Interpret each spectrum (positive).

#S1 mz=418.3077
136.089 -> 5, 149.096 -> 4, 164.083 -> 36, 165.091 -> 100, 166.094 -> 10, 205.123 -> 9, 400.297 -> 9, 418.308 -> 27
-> Candidate ion formulas, none certain: C24H40N3O3+, score 0.76. The first would be C24H39N3O3 as [M+H]+. If C24H40N3O3+: peaks explained: 400.297 C24H38N3O2+, 205.123 C13H17O2+, 165.091 C10H13O2+, 149.096 C10H13O+. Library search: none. Eluted at 6.5 min.

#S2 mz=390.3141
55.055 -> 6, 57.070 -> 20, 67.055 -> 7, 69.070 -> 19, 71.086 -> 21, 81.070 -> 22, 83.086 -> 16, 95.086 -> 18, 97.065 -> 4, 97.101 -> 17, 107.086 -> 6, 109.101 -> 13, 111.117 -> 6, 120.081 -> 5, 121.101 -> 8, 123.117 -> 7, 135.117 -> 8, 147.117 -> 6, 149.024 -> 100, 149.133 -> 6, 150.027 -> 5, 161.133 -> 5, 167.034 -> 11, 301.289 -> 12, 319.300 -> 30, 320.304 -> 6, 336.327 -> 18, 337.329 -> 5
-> Fragments with one fitting formula: 149.133 C11H17+, 147.117 C11H15+, 135.117 C10H15+, 123.117 C9H15+, 121.101 C9H13+, 120.081 C8H10N+, 111.117 C8H15+, 109.101 C8H13+, 107.086 C8H11+, 97.101 C7H13+, 95.086 C7H11+, 83.086 C6H11+, 81.070 C6H9+, 71.086 C5H11+, 69.070 C5H9+, 67.055 C5H7+, 57.070 C4H9+, 55.055 C4H7+. Formula: undetermined. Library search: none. Eluted at 6.5 min.

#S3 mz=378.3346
55.055 -> 11 <C4H7+>, 57.070 -> 12 <C4H9+>, 71.086 -> 7 <C5H11+>, 72.081 -> 86 <C4H10N+>, 73.065 -> 8 <C4H9O+>, 81.019 -> 23, 81.070 -> 15 <C6H9+>, 89.060 -> 16, 90.977 -> 21, 91.889 -> 12, 94.027 -> 15 <C3H5NNaO+>, 95.086 -> 16 <C7H11+>, 97.065 -> 19 <C6H9O+>, 99.044 -> 10 <C5H7O2+>, 106.951 -> 10, 107.967 -> 12, 109.102 -> 10 <C8H13+>, 118.086 -> 64 <C5H12NO2+>, 121.102 -> 8 <C9H13+>, 123.081 -> 9 <C8H11O+>, 125.060 -> 7, 125.995 -> 7, 133.086 -> 10, 155.010 -> 8, 184.890 -> 12, 195.124 -> 9, 222.147 -> 12 <C11H21NNaO2+>, 378.335 -> 100 <C22H45NNaO2+ precursor>
-> Likely formula C22H45NO2 ([M+Na]+, ion C22H45NNaO2+). Likely class: Fatty Acyls. Another ion of the same compound would help confirm this. Eluted at 6.5 min.

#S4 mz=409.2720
55.055 -> 4 <C4H7+>, 57.034 -> 8 <C3H5O+>, 57.070 -> 9 <C4H9+>, 69.070 -> 11 <C5H9+>, 71.086 -> 9 <C5H11+>, 81.070 -> 11 <C6H9+>, 83.086 -> 12 <C6H11+>, 95.086 -> 15 <C7H11+>, 97.101 -> 14 <C7H13+>, 98.984 -> 41 <H4O4P+>, 107.086 -> 4 <C8H11+>, 109.101 -> 19 <C8H13+>, 111.117 -> 6 <C8H15+>, 121.102 -> 4 <C9H13+>, 123.117 -> 8 <C9H15+>, 127.016 -> 9 <C2H8O4P+>, 135.118 -> 6 <C10H15+>, 147.118 -> 5 <C11H15+>, 149.133 -> 5 <C11H17+>, 151.076 -> 40 <C9H11O2+>, 155.011 -> 100 <C3H8O5P+>, 183.042 -> 89 <C5H12O5P+>, 184.046 -> 7, 191.107 -> 17 <C12H15O2+>, 203.180 -> 8 <C15H23+>, 205.123 -> 6 <C13H17O2+>
-> Best ion formula, uncertain: C20H42O6P+. Eluted at 6.5 min.

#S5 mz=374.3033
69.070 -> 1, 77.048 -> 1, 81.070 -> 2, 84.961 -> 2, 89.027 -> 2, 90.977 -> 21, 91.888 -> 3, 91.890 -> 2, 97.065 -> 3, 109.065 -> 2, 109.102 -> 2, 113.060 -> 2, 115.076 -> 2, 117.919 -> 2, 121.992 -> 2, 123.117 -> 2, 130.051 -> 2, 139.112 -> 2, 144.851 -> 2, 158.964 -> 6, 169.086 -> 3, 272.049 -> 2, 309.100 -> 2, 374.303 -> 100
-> Composition C22H41NNaO2+; not identified further. Another ion of the same compound would help confirm this. Eluted at 6.5 min.

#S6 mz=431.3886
90.977 -> 10, 119.086 -> 9 <C9H11+>, 149.096 -> 100 <C10H13O+>, 150.100 -> 10, 158.964 -> 7, 175.112 -> 5 <C12H15O+>, 189.128 -> 64 <C13H17O+>, 190.131 -> 9, 203.143 -> 5 <C14H19O+>, 226.952 -> 5
-> Likely formula C29H50O2 ([M+H]+, ion C29H51O2+). Eluted at 6.6 min.
Chance of each structure for C29H50O2 [M+H]+: alpha-Tocopherol, Cc1c(C)c2c(c(C)c1O)CCC(C)(CCCC(C)CCCC(C)CCCC(C)C)O2 (0.11); Cc1c(C)c2c(c(C)c1O)CC(C)(CCCC(C)CCCC(C)CCCC(C)C)OC2 (0.05); COc1cc2c(c(C)c1C)OC(C)(CCCC(C)CCCC(C)CCCC(C)C)CC2 (0.04); not listed (0.80)

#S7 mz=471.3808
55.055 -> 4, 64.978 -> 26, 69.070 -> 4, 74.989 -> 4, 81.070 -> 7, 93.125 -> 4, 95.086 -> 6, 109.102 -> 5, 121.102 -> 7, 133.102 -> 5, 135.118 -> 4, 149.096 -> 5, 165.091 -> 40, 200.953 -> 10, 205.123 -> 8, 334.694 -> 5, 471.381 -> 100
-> Fragments with one fitting formula: 149.096 C10H13O+, 135.118 C10H15+, 133.102 C10H13+, 121.102 C9H13+, 109.102 C8H13+, 95.086 C7H11+, 81.070 C6H9+, 69.070 C5H9+, 55.055 C4H7+. Formula: undetermined. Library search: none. Eluted at 6.6 min.

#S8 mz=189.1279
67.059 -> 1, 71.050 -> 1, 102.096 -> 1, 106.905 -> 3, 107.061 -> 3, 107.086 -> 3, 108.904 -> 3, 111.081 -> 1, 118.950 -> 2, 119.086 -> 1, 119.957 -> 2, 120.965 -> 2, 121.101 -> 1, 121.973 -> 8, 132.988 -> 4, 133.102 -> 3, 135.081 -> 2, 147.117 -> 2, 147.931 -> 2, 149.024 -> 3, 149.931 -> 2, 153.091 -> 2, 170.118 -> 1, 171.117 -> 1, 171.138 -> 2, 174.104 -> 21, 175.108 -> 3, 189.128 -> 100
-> Best ion formula, uncertain: C13H17O+. Possibly formed in the source. Eluted at 6.6 min.
